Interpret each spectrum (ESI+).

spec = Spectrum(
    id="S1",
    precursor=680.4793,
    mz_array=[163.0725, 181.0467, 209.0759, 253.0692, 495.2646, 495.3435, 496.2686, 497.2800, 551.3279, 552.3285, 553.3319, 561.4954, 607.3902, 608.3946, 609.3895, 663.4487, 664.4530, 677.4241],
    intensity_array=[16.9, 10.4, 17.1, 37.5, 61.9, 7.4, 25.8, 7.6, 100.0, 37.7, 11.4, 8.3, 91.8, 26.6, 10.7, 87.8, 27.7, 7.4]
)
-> [M+NH4]+ of C42H63O4P, probably Tris(2,4-di-tert-butylphenyl)phosphate, CC(C)(C)c1ccc(OP(=O)(Oc2ccc(C(C)(C)C)cc2C(C)(C)C)Oc2ccc(C(C)(C)C)cc2C(C)(C)C)c(C(C)(C)C)c1. RT = 12.9 min.
Structure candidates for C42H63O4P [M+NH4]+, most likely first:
  Tris(2,4-di-tert-butylphenyl)phosphate, CC(C)(C)c1ccc(OP(=O)(Oc2ccc(C(C)(C)C)cc2C(C)(C)C)Oc2ccc(C(C)(C)C)cc2C(C)(C)C)c(C(C)(C)C)c1, p=0.79
  not listed, p=0.21

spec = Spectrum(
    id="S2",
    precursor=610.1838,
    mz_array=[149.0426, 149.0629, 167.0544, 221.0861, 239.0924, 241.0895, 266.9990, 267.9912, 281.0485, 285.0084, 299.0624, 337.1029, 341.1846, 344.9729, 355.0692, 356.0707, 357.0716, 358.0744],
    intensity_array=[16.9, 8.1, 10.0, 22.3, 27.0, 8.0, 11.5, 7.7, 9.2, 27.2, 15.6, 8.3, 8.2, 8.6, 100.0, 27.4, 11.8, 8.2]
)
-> Likely siloxane background ion. This scan alone may not settle the call. RT = 12.5 min

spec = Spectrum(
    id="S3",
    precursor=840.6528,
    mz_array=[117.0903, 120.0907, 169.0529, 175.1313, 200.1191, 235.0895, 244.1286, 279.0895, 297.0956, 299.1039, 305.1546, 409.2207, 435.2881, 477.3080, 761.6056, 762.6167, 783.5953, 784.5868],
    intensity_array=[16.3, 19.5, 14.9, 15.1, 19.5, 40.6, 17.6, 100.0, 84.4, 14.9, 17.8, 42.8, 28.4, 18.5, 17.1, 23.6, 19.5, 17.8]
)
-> Tentative composition C48H90NO10+. This scan alone may not settle the call. RT = 12.4 min

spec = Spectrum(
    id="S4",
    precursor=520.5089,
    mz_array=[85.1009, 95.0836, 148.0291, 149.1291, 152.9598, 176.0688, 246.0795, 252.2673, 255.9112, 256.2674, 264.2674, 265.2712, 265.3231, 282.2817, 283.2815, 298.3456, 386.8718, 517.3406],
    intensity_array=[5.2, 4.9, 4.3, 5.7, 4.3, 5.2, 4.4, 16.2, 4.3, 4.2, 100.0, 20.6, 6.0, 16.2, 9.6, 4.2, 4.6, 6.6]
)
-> Ion formula C34H66NO2+; adduct and structure open. Likely class: Sphingolipids. This scan alone may not settle the call. RT = 12.6 min

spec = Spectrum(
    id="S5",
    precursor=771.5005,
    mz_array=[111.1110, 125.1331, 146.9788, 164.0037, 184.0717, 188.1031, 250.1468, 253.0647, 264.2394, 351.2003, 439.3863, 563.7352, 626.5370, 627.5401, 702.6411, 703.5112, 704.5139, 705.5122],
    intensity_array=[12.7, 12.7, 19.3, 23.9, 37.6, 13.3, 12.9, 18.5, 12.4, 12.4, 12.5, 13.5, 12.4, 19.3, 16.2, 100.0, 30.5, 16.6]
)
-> Small ions: 125.1331 C9H17+. RT = 12.7 min

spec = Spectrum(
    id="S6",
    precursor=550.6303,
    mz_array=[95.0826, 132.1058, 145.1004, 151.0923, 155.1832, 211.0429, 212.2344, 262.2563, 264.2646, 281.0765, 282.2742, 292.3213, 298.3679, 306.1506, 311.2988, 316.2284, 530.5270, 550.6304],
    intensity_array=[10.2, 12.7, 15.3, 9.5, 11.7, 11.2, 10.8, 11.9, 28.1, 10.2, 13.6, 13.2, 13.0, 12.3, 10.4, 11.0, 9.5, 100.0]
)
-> Tentative composition C38H80N+. This scan alone may not settle the call. Much of the strong signal is not assigned to this ion. RT = 12.0 min

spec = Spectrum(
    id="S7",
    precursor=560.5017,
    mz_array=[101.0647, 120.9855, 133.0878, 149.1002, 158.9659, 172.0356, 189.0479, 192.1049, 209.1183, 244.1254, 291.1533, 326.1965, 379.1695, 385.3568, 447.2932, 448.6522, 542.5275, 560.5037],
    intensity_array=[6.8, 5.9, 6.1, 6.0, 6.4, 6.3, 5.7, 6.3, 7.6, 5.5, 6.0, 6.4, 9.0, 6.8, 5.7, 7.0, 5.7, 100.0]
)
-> Ion formula C34H67NNaO3+; adduct and structure open. This ion alone may not settle the call. RT = 12.5 min

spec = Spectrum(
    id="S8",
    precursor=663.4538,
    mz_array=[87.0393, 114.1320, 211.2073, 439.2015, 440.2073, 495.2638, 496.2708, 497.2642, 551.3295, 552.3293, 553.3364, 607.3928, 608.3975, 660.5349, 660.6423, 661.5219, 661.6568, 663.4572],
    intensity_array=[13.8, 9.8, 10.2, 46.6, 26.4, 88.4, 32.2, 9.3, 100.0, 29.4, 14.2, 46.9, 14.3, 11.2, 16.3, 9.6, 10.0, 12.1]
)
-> [M+H]+ of C42H63O4P, probably Tris(2,4-di-tert-butylphenyl)phosphate, CC(C)(C)c1ccc(OP(=O)(Oc2ccc(C(C)(C)C)cc2C(C)(C)C)Oc2ccc(C(C)(C)C)cc2C(C)(C)C)c(C(C)(C)C)c1. Likely class: Organic phosphoric acids and derivatives. RT = 12.9 min.
Structure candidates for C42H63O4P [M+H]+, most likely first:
  Tris(2,4-di-tert-butylphenyl)phosphate, CC(C)(C)c1ccc(OP(=O)(Oc2ccc(C(C)(C)C)cc2C(C)(C)C)Oc2ccc(C(C)(C)C)cc2C(C)(C)C)c(C(C)(C)C)c1, p=0.79
  not listed, p=0.21

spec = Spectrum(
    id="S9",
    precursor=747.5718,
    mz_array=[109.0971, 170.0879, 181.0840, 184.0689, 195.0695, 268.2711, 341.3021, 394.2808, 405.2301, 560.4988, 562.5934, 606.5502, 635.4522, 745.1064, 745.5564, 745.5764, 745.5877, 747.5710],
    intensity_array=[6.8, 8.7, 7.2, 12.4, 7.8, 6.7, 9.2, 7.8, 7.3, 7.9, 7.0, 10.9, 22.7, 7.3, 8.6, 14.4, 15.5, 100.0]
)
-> Tentative composition C43H80NaO8+. This ion alone may not settle the call. RT = 12.7 min

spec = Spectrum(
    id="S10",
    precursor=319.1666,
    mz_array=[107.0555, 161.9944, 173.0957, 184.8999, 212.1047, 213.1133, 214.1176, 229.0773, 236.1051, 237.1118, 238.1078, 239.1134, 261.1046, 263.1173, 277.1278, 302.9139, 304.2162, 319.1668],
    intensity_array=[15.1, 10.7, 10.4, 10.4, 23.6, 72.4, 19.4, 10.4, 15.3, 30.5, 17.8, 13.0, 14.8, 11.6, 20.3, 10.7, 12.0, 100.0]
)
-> Ranked ion formulas (unconfirmed): C17H23N2O4+ (score 0.09, explains 66%). RT = 13.2 min

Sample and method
Species named by the depositors: Homo sapiens
Mass spectrometer: maXis
Preparation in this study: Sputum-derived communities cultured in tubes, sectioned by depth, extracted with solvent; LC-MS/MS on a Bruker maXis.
Sample: material: sputum culture section; treatment: untreated
Data set: 3D WinCF Tubes
Keywords: cystic fibrosis
